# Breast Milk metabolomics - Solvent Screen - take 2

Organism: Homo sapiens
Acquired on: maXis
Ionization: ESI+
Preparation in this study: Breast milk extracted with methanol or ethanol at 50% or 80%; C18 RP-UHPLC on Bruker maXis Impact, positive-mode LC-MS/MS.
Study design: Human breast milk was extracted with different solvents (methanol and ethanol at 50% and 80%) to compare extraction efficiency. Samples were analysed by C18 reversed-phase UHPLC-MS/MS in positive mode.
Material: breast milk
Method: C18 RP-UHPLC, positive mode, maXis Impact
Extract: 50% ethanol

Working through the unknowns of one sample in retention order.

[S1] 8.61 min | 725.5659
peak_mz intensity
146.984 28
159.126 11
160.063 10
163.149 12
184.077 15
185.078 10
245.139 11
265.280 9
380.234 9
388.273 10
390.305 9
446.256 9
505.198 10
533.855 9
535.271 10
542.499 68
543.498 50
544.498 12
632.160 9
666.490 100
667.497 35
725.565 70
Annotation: Neutral losses: C3H9N to 666.490. By mass alone: 163.149 C12H19+.

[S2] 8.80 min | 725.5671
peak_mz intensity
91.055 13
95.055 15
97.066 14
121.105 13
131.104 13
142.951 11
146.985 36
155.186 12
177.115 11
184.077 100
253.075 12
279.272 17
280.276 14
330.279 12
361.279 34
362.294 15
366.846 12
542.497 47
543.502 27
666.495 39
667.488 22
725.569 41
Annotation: Neutral losses: C3H9N to 666.495. By mass alone: 97.066 C6H9O+.

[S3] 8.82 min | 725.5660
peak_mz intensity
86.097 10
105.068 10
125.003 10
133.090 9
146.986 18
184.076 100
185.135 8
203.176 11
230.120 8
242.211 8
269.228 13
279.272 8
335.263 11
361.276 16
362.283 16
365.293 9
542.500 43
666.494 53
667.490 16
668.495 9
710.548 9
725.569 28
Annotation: Neutral losses: C3H9N to 666.494. By mass alone: 86.097 C5H12N+.

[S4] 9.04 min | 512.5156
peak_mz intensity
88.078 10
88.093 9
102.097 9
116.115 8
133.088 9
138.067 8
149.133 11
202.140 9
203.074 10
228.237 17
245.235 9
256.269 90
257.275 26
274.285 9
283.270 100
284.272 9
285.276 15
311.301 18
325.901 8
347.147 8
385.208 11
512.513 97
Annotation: By mass alone: 149.133 C11H17+.

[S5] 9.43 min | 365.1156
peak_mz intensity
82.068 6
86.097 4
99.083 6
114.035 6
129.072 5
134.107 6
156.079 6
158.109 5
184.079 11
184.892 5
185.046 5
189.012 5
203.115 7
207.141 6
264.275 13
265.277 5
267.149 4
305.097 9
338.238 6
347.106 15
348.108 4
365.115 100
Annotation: Neutral losses: H2O to 347.106. By mass alone: 86.097 C5H12N+. Possible markers: 86.097 (leucine or isoleucine immonium).

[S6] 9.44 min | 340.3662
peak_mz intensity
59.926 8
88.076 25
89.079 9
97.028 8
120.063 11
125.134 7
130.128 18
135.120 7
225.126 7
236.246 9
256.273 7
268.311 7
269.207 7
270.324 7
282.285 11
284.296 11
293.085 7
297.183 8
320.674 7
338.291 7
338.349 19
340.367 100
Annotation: By mass alone: 125.134 C9H17+, 88.076 C4H10NO+.

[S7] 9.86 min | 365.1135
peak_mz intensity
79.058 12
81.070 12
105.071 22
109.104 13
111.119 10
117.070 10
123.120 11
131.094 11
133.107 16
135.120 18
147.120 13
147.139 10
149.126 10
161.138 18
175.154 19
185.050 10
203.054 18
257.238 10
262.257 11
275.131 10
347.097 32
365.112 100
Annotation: Neutral losses: C6H12O6 to 185.050. By mass alone: 147.139 C8H19O2+.

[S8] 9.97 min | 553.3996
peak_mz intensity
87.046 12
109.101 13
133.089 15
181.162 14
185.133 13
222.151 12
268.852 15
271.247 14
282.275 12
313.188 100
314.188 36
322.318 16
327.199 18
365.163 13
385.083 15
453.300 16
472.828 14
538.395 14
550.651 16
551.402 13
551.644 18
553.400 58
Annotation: No annotation.

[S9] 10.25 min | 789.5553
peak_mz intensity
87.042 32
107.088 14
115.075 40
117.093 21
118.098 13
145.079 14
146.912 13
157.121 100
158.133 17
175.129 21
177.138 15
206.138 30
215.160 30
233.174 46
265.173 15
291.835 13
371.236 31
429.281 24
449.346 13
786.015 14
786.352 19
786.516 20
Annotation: By mass alone: 118.098 C4H12N3O+, 117.093 C6H13O2+, 87.042 C4H7O2+.

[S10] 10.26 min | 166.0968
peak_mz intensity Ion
66.017 5
83.061 16 C4H7N2+
93.064 6
103.049 3
107.058 9 C6H7N2+
109.086 5
124.032 4
124.087 100 C6H10N3+
125.068 7
125.089 13
126.126 3
136.080 5
148.085 3
166.094 4
Annotation: C8H12N3O+; most likely C8H11N3O as [M+H]+. No structure assigned. This scan alone may not settle the call. Estimated probability 0.77.
Structure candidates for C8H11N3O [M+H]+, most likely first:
- CC(=O)Nc1ccc(C)c(N)n1 (in silico): 6%
- N-(2,4-diaminophenyl)acetamide, CC(=O)Nc1ccc(N)cc1N: 6%
- CC(=O)Nc1nc(N)ccc1C (in silico): 3%
- CC(=O)Nc1cc(C)cc(N)n1 (in silico): 3%
- something else: 82%

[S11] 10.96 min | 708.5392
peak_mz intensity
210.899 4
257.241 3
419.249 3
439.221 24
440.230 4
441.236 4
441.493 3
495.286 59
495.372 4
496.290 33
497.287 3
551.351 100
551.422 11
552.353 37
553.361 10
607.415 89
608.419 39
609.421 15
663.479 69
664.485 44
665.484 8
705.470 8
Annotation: Candidate ion formulas, none certain: C41H74NO8+ 0.23. Neutral losses: C2H7N to 663.479.

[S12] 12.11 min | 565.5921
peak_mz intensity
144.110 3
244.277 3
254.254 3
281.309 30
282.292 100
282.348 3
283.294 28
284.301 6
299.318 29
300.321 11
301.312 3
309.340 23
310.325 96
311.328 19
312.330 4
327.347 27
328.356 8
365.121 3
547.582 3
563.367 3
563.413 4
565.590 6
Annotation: Candidate ion formulas, none certain: C38H77O2+ 0.74. The first would be C38H76O2 as [M+H]+.

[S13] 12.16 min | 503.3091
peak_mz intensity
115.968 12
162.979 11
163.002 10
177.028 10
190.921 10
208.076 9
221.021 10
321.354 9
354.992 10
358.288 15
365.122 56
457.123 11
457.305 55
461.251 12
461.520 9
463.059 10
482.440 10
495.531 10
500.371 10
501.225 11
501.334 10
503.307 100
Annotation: Neutral losses: CH2O2 to 457.305.

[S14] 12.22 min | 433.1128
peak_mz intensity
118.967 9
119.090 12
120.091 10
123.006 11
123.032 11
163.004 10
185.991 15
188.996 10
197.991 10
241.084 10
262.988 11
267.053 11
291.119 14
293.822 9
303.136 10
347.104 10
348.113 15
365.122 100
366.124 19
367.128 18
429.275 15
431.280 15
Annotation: Unassigned.

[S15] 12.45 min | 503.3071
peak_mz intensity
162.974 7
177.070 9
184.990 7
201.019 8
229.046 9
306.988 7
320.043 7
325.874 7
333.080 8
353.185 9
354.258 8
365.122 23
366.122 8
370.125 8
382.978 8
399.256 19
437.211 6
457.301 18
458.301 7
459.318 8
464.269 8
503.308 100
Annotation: Neutral losses: CO2 to 459.318, CH2O2 to 457.301.

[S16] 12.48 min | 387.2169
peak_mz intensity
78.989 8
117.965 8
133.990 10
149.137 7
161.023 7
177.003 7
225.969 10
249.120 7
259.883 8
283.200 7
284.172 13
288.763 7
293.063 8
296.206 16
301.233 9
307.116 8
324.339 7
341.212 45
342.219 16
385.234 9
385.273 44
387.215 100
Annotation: Tentative composition C23H31O5+.

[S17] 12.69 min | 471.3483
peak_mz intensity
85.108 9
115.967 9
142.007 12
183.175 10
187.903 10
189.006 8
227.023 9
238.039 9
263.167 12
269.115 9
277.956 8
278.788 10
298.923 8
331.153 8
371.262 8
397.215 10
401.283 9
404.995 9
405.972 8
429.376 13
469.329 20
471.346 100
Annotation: Tentative composition C30H47O4+.

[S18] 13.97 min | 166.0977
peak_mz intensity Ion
83.058 11
92.014 11
101.884 7
106.902 11
107.062 19 C6H7N2+
108.063 7
108.080 5 C7H10N+
108.905 9
109.080 11
121.092 8
124.086 100 C6H10N3+
124.114 9
125.089 19
126.097 10
136.109 5
150.109 7
151.142 9
164.146 10
166.095 7
Annotation: C8H12N3O+; most likely C8H11N3O as [M+H]+. No structure assigned. This scan alone may not settle the call. Estimated probability 0.92.

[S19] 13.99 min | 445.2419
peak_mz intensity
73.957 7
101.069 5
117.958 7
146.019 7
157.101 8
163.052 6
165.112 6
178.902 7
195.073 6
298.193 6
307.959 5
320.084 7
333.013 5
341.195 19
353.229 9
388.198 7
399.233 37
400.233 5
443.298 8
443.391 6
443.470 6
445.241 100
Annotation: Neutral losses: CH2O2 to 399.233. By mass alone: 157.101 C12H13+, 101.069 C4H9N2O+.
